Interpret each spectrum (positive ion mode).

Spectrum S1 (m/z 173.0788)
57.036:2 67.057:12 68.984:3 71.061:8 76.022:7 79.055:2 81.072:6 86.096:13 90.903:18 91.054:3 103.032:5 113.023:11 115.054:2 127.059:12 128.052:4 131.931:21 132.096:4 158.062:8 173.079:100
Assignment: By mass alone: 71.061 C3H7N2+. It comes off at 1.2 min.

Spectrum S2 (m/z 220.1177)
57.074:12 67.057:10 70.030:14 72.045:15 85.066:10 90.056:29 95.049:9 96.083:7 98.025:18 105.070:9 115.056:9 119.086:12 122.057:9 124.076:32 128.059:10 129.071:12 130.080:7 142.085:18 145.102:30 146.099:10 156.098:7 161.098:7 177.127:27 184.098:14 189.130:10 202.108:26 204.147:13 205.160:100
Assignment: Assigned ions: 202.108 C9H16NO4+, 124.076 C7H10NO+, 90.056 C3H8NO2+. Composition C9H18NO5+; not identified further. It comes off at 1.9 min.

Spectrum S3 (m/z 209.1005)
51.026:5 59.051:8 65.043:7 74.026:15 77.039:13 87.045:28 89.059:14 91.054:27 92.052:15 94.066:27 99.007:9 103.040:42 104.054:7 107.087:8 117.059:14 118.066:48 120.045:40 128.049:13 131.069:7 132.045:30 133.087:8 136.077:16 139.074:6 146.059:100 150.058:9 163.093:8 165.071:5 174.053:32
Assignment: Ion formula probably C8H17O6+. The call may need more than this one scan. It comes off at 1.9 min.

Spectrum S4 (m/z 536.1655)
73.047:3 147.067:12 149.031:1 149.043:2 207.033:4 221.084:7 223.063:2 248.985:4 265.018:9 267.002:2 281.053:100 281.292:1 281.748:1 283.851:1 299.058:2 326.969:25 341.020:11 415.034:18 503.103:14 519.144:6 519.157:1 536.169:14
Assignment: Reads as siloxane background ion. It comes off at 2.0 min.

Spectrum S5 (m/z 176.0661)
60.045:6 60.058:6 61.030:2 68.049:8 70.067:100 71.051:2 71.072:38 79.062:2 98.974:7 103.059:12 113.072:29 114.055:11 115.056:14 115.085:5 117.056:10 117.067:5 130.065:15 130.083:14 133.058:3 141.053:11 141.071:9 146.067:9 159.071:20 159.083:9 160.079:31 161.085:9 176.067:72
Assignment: By mass alone: 115.056 C9H7+, 113.072 C5H9N2O+, 60.045 C2H6NO+. It comes off at 1.2 min.

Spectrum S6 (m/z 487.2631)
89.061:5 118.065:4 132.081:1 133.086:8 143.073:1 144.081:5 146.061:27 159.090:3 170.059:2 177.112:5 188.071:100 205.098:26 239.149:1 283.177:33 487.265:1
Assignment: Candidate ion formulas, none certain: C23H39N2O9+, score 0.12. By mass alone: 144.081 C10H10N+, 89.061 C4H9O2+. It comes off at 2.1 min.

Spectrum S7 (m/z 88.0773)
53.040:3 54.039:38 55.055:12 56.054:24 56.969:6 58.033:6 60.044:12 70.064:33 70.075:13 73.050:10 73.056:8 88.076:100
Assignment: Peaks explained: 60.044 C2H6NO+, 53.040 C4H5+. C4H10NO+; most likely C4H9NO as [M+H]+. No structure assigned. It comes off at 1.9 min.

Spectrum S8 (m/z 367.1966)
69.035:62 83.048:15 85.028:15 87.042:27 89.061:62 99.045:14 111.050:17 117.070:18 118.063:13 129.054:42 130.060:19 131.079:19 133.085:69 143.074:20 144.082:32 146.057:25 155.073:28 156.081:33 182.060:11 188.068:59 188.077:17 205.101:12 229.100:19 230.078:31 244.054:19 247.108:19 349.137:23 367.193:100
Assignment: By mass alone: 144.082 C10H10N+, 89.061 C4H9O2+, 69.035 C4H5O+. Commonly read as 89.061 (polyethylene glycol unit), though other structures fit. It comes off at 2.1 min.

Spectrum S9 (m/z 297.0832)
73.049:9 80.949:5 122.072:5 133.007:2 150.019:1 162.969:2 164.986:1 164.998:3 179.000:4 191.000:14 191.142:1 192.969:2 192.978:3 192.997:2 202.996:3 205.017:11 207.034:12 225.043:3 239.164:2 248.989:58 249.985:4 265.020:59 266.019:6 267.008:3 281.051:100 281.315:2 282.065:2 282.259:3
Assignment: Reads as siloxane background ion. It comes off at 1.3 min.

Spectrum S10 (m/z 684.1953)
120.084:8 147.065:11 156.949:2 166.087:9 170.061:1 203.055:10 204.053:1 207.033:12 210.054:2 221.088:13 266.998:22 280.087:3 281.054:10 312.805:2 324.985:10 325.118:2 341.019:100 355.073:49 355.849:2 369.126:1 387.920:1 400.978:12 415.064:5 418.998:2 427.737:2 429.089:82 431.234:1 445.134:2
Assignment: Reads as siloxane background ion. It comes off at 1.5 min.

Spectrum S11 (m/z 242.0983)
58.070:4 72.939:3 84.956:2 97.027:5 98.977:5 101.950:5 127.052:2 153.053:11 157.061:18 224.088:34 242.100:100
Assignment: Composition C9H17NNaO5+; not identified further. This ion alone may not settle the call. It comes off at 1.9 min.

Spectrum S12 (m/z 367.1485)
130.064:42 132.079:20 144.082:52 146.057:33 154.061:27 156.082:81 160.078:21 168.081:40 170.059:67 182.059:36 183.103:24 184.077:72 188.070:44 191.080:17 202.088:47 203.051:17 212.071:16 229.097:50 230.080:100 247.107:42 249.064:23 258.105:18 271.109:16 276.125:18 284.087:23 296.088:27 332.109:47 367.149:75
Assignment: The ion at 184.077 would be the monomer if this is a proton-bound dimer. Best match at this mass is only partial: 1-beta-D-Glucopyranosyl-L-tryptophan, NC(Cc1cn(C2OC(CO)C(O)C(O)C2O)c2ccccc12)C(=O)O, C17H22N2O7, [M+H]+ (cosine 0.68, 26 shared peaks). Candidate ion formulas, none certain: C17H23N2O7+, score 0.31. By mass alone: 156.082 C11H10N+, 144.082 C10H10N+. It comes off at 1.6 min.

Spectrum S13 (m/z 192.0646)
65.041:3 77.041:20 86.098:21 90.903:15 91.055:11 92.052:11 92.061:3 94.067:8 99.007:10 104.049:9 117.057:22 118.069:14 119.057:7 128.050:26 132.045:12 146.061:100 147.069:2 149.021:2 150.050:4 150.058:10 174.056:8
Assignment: Fragments: 146.061 C9H8NO+, 128.050 C9H6N+. C10H10NO3+; most likely C10H9NO3 as [M+H]+. No structure assigned. It comes off at 1.6 min.
Possible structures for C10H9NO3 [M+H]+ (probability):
  (2-oxo-2,3-dihydro-1H-indol-3-yl)acetic acid, O=C(O)CC1C(O)=Nc2ccccc21 9%
  5-hydroxyindole-3-acetic acid, O=C(O)Cc1c[nH]c2ccc(O)cc12 7%
  none of these 84%

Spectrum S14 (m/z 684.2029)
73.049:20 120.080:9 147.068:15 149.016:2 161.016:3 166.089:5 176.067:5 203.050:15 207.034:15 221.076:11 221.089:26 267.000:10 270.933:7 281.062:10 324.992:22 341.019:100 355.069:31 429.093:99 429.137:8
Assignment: Reads as siloxane background ion. It comes off at 1.4 min.

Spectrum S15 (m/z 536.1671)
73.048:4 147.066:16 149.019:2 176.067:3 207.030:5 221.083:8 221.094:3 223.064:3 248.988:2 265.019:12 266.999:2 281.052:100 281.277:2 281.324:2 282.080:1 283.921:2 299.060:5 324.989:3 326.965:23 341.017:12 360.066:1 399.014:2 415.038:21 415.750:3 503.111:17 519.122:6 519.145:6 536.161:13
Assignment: Reads as siloxane background ion. It comes off at 1.3 min.

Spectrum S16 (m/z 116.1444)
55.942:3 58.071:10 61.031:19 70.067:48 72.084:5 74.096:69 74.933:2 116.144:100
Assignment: C7H18N+; most likely C7H17N as [M+H]+. No structure assigned. It comes off at 1.9 min.

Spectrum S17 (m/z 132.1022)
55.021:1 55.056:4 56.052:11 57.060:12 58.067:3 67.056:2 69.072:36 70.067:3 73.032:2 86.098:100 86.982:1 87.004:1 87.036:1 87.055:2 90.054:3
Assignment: Precursor loses CH2O2 to 86.098. By mass alone: 86.098 C5H12N+. Commonly read as 86.098 (leucine or isoleucine immonium), though other structures fit. It comes off at 1.2 min.

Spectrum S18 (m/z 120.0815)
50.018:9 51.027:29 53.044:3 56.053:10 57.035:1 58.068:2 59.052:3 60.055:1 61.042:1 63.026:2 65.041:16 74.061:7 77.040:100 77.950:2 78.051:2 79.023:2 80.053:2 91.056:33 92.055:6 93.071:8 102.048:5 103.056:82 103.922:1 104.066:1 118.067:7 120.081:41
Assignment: Ion formula probably C8H10N+. This scan alone may not settle the call. It comes off at 1.3 min.

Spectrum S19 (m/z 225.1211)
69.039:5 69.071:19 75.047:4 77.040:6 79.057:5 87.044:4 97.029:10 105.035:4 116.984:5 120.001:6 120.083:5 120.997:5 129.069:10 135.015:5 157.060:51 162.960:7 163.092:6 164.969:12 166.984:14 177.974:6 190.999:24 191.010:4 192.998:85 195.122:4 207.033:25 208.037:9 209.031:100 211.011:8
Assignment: Precursor loses C5H8 to 157.060. By mass alone: 69.071 C5H9+. It comes off at 1.9 min.

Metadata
Species: Homo sapiens
Acquired on: Q-Tof Premier
Study design: Serum metabolomics of human samples analysed by LC-MS on a Q-Tof Premier.
Material: serum
Method: Q-Tof Premier
Dataset: serum metabolomics
